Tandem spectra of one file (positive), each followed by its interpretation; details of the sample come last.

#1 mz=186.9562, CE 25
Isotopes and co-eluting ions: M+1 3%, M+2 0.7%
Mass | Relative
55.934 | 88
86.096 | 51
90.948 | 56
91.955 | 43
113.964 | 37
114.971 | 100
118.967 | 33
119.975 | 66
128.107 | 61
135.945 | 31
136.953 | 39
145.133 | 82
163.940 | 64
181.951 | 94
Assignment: Likely inorganic or metal-containing ion. RT = 624 s

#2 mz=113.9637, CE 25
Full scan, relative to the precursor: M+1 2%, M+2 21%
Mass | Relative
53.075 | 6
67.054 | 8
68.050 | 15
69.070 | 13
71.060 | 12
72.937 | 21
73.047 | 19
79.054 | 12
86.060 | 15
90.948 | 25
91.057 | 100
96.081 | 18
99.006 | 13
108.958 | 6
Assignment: Unknown. RT = 626 s

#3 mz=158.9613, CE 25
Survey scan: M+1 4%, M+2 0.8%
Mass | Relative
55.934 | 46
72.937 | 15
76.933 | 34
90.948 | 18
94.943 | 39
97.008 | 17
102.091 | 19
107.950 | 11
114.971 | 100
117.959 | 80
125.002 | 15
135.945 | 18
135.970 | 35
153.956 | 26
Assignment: Likely inorganic or metal-containing ion. RT = 627 s

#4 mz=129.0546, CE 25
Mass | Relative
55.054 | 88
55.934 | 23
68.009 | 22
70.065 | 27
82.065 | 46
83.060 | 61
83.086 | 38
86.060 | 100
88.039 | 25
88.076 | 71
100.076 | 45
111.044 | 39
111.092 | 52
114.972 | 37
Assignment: Losses from the precursor: H2O to 111.044, C2H2O3 to 55.054. Fragments with one fitting formula: 111.044 C6H7O2+, 88.039 C3H6NO2+, 83.060 C4H7N2+, 55.054 C4H7+. The spectrum may be mixed. RT = 627 s

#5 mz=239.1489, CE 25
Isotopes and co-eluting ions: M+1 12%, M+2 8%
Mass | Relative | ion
66.084 | 10 | 
89.060 | 100 | C4H9O2+
115.986 | 10 | 
133.086 | 39 | C6H13O3+
133.159 | 10 | 
171.014 | 12 | 
177.112 | 13 | C8H17O4+ (C2H6O2 lost)
195.048 | 10 | 
197.067 | 35 | 
198.070 | 14 | 
202.078 | 30 | 
229.144 | 11 | 
239.149 | 23 | precursor
Assignment: Best ion formula, uncertain: C10H23O6+. RT = 627 s.
Ranked candidates for C10H22O6 [M+H]+: 44% pentaethylene glycol, OCCOCCOCCOCCOCCO | 56% other

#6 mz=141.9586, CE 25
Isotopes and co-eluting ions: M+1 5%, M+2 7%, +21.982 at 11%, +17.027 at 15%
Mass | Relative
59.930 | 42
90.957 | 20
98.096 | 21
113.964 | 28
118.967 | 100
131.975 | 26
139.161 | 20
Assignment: Likely inorganic or metal-containing ion. RT = 628 s

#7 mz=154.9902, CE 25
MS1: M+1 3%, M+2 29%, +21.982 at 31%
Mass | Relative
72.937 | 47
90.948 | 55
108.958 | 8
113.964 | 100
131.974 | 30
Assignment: Likely inorganic or metal-containing ion. RT = 628 s

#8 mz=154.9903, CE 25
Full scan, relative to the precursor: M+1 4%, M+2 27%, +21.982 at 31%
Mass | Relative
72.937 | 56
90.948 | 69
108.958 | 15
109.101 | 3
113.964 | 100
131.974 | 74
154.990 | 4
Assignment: Likely inorganic or metal-containing ion. RT = 635 s

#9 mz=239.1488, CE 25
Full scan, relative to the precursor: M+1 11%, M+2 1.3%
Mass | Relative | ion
55.054 | 31 | C4H7+
83.049 | 25 | C5H7O+
89.060 | 28 | C4H9O2+
101.060 | 100 | C5H9O2+
111.044 | 40 | C6H7O2+
129.055 | 35 | C6H9O3+
138.984 | 17 | 
150.933 | 22 | 
181.777 | 18 | 
202.078 | 64 | 
205.085 | 19 | 
Assignment: Best ion formula, uncertain: C10H23O6+. Possibly formed in the source. RT = 636 s

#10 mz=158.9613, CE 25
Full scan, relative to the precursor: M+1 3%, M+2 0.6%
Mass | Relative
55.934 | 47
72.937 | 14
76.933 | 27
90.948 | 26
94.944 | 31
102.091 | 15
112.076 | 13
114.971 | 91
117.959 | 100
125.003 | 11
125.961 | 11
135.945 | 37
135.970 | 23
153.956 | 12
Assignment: Likely inorganic or metal-containing ion. RT = 636 s

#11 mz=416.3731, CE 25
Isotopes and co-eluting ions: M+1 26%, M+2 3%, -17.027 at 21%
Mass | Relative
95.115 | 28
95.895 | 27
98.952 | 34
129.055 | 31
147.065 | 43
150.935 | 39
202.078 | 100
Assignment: Best ion formula, uncertain: C24H50NO4+. This scan alone may not settle the call. RT = 637 s

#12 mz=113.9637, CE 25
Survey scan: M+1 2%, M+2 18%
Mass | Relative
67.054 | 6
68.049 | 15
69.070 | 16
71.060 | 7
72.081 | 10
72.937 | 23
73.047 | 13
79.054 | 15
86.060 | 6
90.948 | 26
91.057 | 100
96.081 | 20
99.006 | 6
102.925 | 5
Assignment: Unknown. RT = 637 s

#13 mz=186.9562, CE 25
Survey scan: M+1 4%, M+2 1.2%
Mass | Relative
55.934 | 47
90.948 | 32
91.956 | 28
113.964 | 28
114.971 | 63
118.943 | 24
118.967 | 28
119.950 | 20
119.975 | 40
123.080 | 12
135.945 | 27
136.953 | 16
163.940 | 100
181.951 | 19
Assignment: Likely inorganic or metal-containing ion. RT = 637 s

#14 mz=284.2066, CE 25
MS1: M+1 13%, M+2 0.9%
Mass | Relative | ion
80.034 | 6 | 
89.060 | 38 | C4H9O2+
133.086 | 44 | C6H13O3+
134.089 | 6 | 
177.112 | 6 | 
202.078 | 18 | 
234.882 | 7 | 
239.149 | 100 | C10H23O6+ (C2H7N lost)
240.152 | 34 | 
259.253 | 6 | 
Assignment: Tentatively 3,6,9,12,15-Pentaoxaheptadecan-1-ol, CCOCCOCCOCCOCCOCCO (C12H26O6, [M+NH4]+). Class: Organooxygen compounds. RT = 638 s.
Ranked candidates for C12H26O6 [M+NH4]+: 52% 3,6,9,12,15-Pentaoxaheptadecan-1-ol, CCOCCOCCOCCOCCOCCO | 48% other

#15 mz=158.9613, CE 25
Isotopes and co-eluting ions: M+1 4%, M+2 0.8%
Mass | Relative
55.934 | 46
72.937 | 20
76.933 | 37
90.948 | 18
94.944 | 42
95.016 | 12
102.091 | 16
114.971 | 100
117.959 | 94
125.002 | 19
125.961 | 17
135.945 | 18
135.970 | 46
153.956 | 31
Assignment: Likely inorganic or metal-containing ion. RT = 644 s

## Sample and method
Species: Homo sapiens
Mass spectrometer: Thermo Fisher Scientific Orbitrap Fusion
Extract: methanol
Material: infant stool
Clinical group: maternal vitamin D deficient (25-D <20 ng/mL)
Run details: sample source: Infant Stool MS Ionization; chromatography: Reversed phase; Phenomenex Luna C18 (100 mm x 1 mm, 3-micron, 100 angstrom Pore)
Data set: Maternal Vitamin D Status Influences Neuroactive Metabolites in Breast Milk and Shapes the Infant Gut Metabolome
